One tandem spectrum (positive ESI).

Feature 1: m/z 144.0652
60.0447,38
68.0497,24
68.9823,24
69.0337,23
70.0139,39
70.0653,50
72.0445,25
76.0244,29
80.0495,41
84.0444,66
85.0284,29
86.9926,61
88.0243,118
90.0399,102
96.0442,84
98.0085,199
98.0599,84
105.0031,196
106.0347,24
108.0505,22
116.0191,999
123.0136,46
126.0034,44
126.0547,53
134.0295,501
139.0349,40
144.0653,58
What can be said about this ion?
Best ion formula, uncertain: C6H10NO3+. Some main peaks are unassigned, so the spectrum may be mixed. Elutes at 15 s.

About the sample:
Source given for the study: environmental samples
MS platform: Q Exactive
Study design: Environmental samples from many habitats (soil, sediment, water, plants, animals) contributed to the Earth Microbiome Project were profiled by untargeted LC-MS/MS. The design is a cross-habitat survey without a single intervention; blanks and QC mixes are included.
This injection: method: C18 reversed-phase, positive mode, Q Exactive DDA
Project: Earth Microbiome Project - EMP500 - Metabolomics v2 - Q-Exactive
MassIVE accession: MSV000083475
